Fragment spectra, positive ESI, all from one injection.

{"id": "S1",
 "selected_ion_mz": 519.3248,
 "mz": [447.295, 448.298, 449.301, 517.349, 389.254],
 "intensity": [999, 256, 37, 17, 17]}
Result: Tentative formulas, best first: C32H43N2O4+ (87% of fragment height). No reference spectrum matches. It comes off at 314 s.

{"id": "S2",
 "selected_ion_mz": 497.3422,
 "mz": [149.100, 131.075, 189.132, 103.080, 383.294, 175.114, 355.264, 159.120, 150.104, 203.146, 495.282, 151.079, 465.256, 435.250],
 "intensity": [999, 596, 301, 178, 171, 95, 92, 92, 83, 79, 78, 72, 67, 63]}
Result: Best ion formula, uncertain: C27H49N2O4S+. This ion alone may not settle the call. Estimated probability 0.60. It comes off at 317 s.
Fragment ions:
  149.100 C7H17OS+
  151.079 C6H15O2S+
  159.120 C9H19S+
  175.114 C12H15O+
  189.132 C10H21OS+

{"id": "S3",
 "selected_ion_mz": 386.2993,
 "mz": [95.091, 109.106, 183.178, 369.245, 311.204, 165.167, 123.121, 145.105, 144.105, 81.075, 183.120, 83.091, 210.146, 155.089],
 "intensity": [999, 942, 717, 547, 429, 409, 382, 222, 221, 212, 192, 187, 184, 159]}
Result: No confident formula. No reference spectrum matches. It comes off at 335 s.

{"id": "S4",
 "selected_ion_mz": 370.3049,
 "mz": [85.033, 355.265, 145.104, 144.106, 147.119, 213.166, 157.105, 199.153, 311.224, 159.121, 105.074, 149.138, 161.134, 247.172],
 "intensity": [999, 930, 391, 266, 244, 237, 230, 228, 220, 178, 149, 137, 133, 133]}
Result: No confident formula. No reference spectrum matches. It comes off at 358 s.

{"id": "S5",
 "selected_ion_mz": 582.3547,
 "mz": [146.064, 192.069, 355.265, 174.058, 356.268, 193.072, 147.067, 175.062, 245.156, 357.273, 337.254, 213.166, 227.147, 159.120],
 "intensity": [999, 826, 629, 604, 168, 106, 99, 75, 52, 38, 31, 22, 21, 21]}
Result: Best ion formula, uncertain: C30H50N3O6S+. What was isolated is the M+2 isotope of that ion. Estimated probability 0.56. It comes off at 378 s.

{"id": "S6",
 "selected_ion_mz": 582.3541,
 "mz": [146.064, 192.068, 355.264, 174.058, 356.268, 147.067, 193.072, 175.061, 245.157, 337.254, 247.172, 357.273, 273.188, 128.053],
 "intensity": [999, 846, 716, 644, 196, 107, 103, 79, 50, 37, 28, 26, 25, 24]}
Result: Best ion formula, uncertain: C30H50N3O6S+. What was isolated is the M+2 isotope of that ion. Estimated probability 0.58. It comes off at 380 s.

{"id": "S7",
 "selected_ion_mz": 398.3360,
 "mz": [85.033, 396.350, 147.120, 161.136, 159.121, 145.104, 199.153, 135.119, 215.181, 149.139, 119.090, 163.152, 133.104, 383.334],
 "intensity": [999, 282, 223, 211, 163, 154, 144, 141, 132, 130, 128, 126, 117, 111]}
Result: No confident formula. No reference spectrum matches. It comes off at 393 s.

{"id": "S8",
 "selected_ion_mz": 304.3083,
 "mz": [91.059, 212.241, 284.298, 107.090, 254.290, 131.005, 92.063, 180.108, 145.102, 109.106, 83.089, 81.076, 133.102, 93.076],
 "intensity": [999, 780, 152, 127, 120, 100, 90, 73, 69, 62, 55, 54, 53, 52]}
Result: No confident formula. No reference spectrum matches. It comes off at 395 s.

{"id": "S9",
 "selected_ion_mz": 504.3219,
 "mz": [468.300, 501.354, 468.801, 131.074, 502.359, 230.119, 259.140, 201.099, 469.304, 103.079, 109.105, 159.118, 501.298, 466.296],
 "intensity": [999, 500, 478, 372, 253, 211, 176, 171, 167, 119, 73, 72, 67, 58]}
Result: Precursor loses 2 H2O to 468.300. No confident formula. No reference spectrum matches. It comes off at 399 s.

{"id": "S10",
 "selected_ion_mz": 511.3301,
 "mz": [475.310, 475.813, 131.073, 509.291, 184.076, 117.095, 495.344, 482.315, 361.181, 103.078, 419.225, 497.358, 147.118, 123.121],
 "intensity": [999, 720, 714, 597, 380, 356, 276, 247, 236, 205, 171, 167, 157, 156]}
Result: Precursor loses 2 H2O to 475.310. No confident formula. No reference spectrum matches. It comes off at 415 s.

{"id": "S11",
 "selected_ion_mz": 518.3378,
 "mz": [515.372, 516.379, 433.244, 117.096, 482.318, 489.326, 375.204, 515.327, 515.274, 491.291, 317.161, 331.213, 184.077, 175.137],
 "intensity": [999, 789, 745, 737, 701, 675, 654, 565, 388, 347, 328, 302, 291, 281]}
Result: Precursor loses 2 H2O to 482.318. No confident formula. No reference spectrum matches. It comes off at 428 s.

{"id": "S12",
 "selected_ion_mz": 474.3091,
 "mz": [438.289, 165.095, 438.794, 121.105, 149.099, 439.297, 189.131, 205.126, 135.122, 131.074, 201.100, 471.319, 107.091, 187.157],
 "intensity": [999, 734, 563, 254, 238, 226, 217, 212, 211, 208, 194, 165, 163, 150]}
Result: Precursor loses 2 H2O to 438.289. No confident formula. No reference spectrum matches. It comes off at 428 s.

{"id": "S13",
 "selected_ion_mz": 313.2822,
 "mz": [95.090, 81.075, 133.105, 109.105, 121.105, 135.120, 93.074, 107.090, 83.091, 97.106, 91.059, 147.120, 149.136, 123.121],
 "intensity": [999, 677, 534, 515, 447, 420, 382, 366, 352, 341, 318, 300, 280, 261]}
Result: No confident formula. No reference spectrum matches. It comes off at 455 s.

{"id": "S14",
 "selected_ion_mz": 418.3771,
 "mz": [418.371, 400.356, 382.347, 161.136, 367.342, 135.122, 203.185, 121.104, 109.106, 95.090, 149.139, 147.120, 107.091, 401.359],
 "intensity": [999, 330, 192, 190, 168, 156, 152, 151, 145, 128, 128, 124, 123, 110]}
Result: No confident formula. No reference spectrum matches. It comes off at 485 s.

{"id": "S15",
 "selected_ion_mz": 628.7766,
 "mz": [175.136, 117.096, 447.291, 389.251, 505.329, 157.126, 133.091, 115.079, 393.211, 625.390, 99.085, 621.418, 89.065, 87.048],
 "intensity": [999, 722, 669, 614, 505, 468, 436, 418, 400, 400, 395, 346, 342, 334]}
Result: Likely siloxane background ion. A better scan would help confirm this. Estimated probability 0.89. It comes off at 536 s.

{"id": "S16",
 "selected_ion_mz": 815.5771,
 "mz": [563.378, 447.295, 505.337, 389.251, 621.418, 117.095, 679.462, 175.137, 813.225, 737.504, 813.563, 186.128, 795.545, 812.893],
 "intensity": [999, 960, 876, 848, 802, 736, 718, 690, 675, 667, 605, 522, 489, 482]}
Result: No confident formula. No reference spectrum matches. It comes off at 583 s.

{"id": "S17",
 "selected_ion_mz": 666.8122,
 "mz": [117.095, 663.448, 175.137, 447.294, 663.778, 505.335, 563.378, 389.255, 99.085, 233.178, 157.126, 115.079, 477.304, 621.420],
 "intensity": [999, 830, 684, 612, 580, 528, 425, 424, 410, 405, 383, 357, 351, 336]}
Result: Likely inorganic or metal-containing ion. A better scan would help confirm this. Estimated probability 0.60. It comes off at 598 s.

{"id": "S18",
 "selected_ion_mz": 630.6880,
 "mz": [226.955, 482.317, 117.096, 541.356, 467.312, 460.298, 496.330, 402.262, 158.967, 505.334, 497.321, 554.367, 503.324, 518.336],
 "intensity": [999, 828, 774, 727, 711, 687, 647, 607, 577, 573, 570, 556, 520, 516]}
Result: Likely inorganic or metal-containing ion. A better scan would help confirm this. Estimated probability 0.63. It comes off at 691 s.

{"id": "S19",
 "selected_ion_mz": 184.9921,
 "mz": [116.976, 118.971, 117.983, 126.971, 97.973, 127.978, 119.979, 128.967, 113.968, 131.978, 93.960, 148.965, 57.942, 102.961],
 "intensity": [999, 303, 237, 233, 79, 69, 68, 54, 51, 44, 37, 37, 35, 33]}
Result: Likely inorganic or metal-containing ion. Estimated probability 0.80. It comes off at 745 s.

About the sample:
Source: Mus musculus
MS platform: impact
Infection phase: post
Health: Chagas disease (infected)
Time: day 35 post-infection
Extract: 50% methanol
Material: feces
Method: LC-MS C18 positive ESI, maXis Impact
Latitude and longitude as deposited: 32.84 N, 117.26 W
Treatment: Trypanosoma cruzi infection (CL+Luc)
